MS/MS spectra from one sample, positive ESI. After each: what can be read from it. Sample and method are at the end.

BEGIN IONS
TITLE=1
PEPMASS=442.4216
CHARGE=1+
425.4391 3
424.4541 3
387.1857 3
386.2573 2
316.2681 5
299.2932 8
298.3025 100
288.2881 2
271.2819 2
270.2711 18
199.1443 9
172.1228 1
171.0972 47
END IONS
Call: Ion formula probably C27H56NO3+. Some main peaks are unassigned, so the spectrum may be mixed. Observed at 34.9 min.

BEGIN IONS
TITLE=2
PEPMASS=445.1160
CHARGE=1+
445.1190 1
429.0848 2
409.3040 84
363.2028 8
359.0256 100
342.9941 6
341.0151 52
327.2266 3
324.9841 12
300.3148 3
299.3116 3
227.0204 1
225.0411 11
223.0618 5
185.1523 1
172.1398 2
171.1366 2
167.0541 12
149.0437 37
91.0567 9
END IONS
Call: Likely siloxane background ion. Observed at 35.0 min.

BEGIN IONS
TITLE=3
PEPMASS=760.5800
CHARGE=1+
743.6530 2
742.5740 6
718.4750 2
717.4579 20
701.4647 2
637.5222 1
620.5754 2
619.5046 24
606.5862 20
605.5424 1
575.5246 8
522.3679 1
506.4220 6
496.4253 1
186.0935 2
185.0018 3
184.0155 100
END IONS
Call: Ion formula probably C42H83NO8P+. A better scan would help confirm this. Observed at 35.1 min.

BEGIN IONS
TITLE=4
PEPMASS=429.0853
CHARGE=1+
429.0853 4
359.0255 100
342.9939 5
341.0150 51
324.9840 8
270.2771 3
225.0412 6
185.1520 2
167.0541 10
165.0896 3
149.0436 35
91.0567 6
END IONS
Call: Likely siloxane background ion. Observed at 35.1 min.

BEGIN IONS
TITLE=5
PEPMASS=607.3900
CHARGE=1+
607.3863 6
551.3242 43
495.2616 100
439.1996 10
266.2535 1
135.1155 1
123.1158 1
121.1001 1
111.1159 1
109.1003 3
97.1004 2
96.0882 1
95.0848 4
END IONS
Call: Main product ions: 551.3242 C34H48O4P+, 495.2616 C30H40O4P+. Ion C38H56O4P+, likely [M+H]+ of C38H55O4P; structure open. Observed at 35.1 min.
Possible structures for C38H55O4P [M+H]+ (probability): CC(C)(C)c1ccc(OP(=O)(Oc2ccc(C(C)(C)C)cc2C(C)(C)C)Oc2ccc(C(C)(C)C)cc2C(C)(C)C)cc1 (in silico) (16%); (2-tert-butylphenyl) bis(2,4-ditert-butylphenyl) phosphate, CC(C)(C)c1ccc(OP(=O)(Oc2ccccc2C(C)(C)C)Oc2ccc(C(C)(C)C)cc2C(C)(C)C)c(C(C)(C)C)c1 (4%); none of these (80%)

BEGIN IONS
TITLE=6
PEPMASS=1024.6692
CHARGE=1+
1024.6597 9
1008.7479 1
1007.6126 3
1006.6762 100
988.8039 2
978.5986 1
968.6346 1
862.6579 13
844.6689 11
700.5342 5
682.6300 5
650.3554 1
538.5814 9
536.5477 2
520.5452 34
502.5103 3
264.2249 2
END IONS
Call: Ion formula probably C52H98NO18+. A better scan would help confirm this. Observed at 35.1 min.

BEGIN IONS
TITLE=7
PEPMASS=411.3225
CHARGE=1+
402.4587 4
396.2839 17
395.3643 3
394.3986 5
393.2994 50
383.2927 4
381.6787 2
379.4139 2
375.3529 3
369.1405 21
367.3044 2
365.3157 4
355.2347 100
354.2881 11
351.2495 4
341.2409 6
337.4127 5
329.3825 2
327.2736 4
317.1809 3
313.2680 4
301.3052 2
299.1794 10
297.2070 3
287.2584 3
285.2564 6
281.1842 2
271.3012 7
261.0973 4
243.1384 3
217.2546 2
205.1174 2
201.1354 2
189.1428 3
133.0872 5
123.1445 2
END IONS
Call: Ion formula probably C28H43O2+. A better scan would help confirm this. Observed at 35.3 min.

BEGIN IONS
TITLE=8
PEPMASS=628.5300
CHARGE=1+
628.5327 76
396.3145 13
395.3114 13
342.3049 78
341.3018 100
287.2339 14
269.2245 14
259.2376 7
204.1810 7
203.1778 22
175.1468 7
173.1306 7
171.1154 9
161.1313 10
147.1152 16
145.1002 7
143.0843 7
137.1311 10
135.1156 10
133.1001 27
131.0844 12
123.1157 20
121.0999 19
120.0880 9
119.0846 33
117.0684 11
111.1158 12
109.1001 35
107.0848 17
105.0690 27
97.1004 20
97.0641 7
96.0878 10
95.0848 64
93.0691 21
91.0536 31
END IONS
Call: Fragments with one fitting formula: 133.1001 C10H13+, 119.0846 C9H11+, 109.1001 C8H13+, 95.0848 C7H11+, 91.0536 C7H7+. Possible markers: 91.0536 (benzyl or tropylium). Observed at 35.3 min.

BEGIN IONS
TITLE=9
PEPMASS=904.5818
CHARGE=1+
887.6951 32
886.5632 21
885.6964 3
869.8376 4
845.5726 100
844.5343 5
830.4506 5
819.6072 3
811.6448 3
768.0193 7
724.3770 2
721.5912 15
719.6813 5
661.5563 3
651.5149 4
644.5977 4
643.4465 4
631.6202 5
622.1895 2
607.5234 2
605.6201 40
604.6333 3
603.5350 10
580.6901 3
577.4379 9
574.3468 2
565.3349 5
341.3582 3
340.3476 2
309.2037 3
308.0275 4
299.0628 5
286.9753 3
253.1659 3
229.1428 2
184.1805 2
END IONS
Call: Ion formula probably C47H87NO13P+. A better scan would help confirm this. Observed at 35.4 min.

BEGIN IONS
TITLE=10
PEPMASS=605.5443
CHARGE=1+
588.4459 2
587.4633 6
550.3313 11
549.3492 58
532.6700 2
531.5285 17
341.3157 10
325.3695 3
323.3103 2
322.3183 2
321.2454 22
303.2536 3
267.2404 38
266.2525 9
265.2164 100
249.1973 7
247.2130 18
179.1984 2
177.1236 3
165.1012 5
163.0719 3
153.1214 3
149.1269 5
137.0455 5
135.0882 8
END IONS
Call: Ion formula probably C39H73O4+. Observed at 35.5 min.

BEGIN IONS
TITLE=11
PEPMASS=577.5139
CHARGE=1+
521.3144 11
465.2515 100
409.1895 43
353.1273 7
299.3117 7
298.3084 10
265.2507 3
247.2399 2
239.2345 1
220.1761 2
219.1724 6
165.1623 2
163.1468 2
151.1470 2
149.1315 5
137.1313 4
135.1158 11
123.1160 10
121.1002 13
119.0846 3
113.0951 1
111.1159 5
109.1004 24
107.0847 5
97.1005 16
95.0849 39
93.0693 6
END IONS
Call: Fragments: 121.1002 C9H13+, 109.1004 C8H13+, 97.1005 C7H13+, 95.0849 C7H11+. Ion formula probably C37H69O4+. Some main peaks are unassigned, so the spectrum may be mixed. Observed at 35.6 min.

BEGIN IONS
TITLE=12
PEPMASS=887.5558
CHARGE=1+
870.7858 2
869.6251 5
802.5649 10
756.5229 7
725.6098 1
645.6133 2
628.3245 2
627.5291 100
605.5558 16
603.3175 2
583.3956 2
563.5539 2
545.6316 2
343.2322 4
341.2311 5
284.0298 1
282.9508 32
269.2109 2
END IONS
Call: Assigned ions: 627.5291 C41H71O4+, 605.5558 C36H78O4P+, 341.2311 C19H33O5+. Likely the lipid PI 38:4 (C47H83O13P, [M+H]+). Observed at 35.8 min.

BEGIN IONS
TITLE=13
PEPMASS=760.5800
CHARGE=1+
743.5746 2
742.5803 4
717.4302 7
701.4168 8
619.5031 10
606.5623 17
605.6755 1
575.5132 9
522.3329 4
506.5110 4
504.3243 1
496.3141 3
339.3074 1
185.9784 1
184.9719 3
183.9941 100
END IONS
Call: Ion C42H83NO8P+, likely [M+H]+ of C42H82NO8P; structure open. Likely class: Glycerophospholipids. A better scan would help confirm this. Observed at 36.0 min.
Possible structures for C42H82NO8P [M+H]+ (probability): PE-NMe(18:1(11Z)/18:0), CCCCCCC=CCCCCCCCCCC(=O)OCC(COP(=O)(O)OCCNC)OC(=O)CCCCCCCCCCCCCCCCC (5%); CCCCCCC=CCCCCCCCCCCCC(=O)OC(COC(=O)CCCCCCCCCCCCCCC)COP(=O)(O)OCCNC (5%); PE-NMe(20:1(11Z)/16:0), CCCCCCCCC=CCCCCCCCCCC(=O)OCC(COP(=O)(O)OCCNC)OC(=O)CCCCCCCCCCCCCCC (4%); none of these (86%)

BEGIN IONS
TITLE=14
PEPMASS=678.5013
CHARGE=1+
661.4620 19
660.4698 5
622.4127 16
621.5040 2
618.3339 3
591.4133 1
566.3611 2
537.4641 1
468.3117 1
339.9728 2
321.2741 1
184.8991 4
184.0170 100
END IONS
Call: Ion formula C36H73NO8P+; adduct and structure open. A better scan would help confirm this. Observed at 36.1 min.

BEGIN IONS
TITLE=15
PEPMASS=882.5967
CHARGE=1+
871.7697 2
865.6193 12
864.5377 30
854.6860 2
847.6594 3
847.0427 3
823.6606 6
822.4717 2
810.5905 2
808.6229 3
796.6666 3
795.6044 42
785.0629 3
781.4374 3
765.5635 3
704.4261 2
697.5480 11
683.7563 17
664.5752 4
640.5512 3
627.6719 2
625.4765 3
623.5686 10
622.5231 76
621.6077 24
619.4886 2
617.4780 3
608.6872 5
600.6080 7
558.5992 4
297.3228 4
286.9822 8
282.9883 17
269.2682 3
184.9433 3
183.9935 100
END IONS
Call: Ion formula probably C52H85NO8P+. A better scan would help confirm this. Observed at 36.2 min.

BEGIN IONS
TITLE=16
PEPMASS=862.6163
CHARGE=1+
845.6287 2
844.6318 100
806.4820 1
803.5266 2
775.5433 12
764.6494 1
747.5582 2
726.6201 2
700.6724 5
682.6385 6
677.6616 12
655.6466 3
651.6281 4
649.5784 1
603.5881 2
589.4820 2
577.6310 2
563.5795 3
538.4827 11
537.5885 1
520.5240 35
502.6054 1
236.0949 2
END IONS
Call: Ion formula probably C46H88NO13+. A better scan would help confirm this. Some main peaks are unassigned, so the spectrum may be mixed. Observed at 36.3 min.

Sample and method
Organism or sample type: Homo sapiens
Mass spectrometer: LTQ Orbitrap Velos
Preparation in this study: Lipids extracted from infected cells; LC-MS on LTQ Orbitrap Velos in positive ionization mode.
Sample: method: lipidomics, positive ionization, LTQ Orbitrap Velos; strain: 2B4; time: 12 h post-infection; dose: MOI 5; treatment: icSARS-CoV delta ORF6 mutant infection; material: cells
Title: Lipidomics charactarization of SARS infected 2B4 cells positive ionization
Keywords: proteomics
MassIVE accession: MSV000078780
